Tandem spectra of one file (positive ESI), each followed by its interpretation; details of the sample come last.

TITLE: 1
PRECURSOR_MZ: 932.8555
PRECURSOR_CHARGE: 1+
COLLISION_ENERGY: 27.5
m_z:633.580 h:999 annotation:C41H77O4+;
m_z:97.102 h:899 annotation:C7H13+;
m_z:661.613 h:827 annotation:C43H81O4+;
m_z:81.070 h:776 annotation:C6H9+;
m_z:83.086 h:704 annotation:C6H11+;
m_z:71.086 h:643 annotation:C5H11+;
m_z:95.086 h:562 annotation:C7H11+;
m_z:91.949 h:473;
m_z:135.118 h:439 annotation:C10H15+;
m_z:603.533 h:434 annotation:C39H71O4+;
m_z:109.102 h:412 annotation:C8H13+;
m_z:91.954 h:406;
m_z:123.117 h:370 annotation:C9H15+;
m_z:889.610 h:365;
m_z:387.025 h:334
Result: Tentative composition C59H114NO6+. Retention time: 1311 s.

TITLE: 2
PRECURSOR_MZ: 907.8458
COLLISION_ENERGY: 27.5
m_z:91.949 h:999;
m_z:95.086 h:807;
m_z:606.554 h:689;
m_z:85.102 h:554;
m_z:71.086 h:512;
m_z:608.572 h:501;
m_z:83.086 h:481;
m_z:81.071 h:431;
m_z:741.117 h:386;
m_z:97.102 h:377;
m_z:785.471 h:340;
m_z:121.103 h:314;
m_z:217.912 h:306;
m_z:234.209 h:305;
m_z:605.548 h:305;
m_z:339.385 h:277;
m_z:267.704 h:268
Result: Tentative composition C57H112NO6+. Class: Glycerolipids. The selected precursor is its M+1 isotope peak. Confidence 0.87. Retention time: 1311 s.

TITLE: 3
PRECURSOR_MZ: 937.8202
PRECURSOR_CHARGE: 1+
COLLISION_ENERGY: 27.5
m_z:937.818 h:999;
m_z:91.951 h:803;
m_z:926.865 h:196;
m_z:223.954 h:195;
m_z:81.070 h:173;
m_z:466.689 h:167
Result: Tentative composition C61H109O6+. A better scan would help confirm this. Much of the strong signal is not assigned to this ion. Retention time: 1306 s.

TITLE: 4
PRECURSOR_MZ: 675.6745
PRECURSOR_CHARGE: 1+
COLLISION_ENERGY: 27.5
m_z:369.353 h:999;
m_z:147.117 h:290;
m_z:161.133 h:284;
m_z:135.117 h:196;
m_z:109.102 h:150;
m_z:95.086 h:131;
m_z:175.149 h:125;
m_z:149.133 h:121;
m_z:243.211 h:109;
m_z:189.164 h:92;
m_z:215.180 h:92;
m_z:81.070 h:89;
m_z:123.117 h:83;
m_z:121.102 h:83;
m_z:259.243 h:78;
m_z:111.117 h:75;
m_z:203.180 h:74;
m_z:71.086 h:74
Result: Formula candidates: C49H87+ 0.39. Retention time: 1311 s.

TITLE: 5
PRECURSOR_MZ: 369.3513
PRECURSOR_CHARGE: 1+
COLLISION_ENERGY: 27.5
m_z:369.353 h:999 annotation:C27H45+ precursor;
m_z:161.133 h:315 annotation:C12H17+;
m_z:147.118 h:305 annotation:C11H15+;
m_z:95.086 h:249 annotation:C7H11+;
m_z:109.102 h:212 annotation:C8H13+;
m_z:135.118 h:210 annotation:C10H15+;
m_z:91.951 h:186;
m_z:81.070 h:155 annotation:C6H9+;
m_z:149.133 h:126 annotation:C11H17+;
m_z:194.937 h:115;
m_z:243.216 h:110;
m_z:193.192 h:108;
m_z:279.129 h:108;
m_z:165.167 h:91;
m_z:77.926 h:91
Result: Tentatively 5-beta-cholestan-3-beta,6-beta-diol, CC(C)CCCC(C)C1CCC2C3CC(O)C4CC(O)CCC4(C)C3CCC12C or a related isomer (C27H48O2, [M+H-2H2O]+). Class: Steroids and steroid derivatives. Confidence 0.62. Retention time: 1300 s.
Chance of each structure: Cholestan-3-One, CC(C)CCCC(C)C1CCC2C3CCC4CC(=O)CCC4(C)C3CCC12C as [M+H-H2O]+ 0.14; 5-beta-cholestan-3-beta,6-beta-diol, CC(C)CCCC(C)C1CCC2C3CC(O)C4CC(O)CCC4(C)C3CCC12C as [M+H-2H2O]+ 0.05; CC(C)CCCC(C)C1CCC2C3CCC4CC(O)CC(O)C4(C)C3CCC12C as [M+H-2H2O]+ 0.05; 5alpha-Hydroxycholesterol, CC(C)CCCC(C)C1CCC2C3CCC4(O)CC(O)CCC4(C)C3CCC12C as [M+H-2H2O]+ 0.03; 5beta-cholestane-3alpha,7alpha-diol, CC(C)CCCC(C)C1CCC2C3C(O)CC4CC(O)CCC4(C)C3CCC12C as [M+H-2H2O]+ 0.03; something else 0.70

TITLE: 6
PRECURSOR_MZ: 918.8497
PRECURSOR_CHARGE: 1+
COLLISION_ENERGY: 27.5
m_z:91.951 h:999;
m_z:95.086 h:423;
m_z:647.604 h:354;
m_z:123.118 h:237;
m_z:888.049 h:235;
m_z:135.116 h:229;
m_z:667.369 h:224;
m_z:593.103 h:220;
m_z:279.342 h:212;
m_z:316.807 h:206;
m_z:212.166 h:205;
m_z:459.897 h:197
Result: Tentative composition C58H112NO6+. Much of the strong signal is not assigned to this ion. Retention time: 1298 s.

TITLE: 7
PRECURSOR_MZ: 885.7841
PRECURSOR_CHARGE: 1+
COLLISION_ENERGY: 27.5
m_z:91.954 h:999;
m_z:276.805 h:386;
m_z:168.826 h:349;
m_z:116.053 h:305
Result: The ion is C55H106NaO6+. This ion alone may not settle the call. Much of the strong signal is not assigned to this ion. Retention time: 1309 s.

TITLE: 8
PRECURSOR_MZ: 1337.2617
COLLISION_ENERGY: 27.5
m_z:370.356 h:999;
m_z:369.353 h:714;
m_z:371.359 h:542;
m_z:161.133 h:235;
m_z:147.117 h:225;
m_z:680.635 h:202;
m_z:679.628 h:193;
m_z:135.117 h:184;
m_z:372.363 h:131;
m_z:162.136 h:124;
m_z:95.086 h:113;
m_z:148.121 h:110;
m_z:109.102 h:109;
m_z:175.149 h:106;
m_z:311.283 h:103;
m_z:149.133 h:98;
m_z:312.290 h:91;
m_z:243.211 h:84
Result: No confident match or formula. The spectrum may be mixed. Retention time: 1311 s.

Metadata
Mass spectrometer: Thermo Q Exactive Orbitrap
Run type: blank
Data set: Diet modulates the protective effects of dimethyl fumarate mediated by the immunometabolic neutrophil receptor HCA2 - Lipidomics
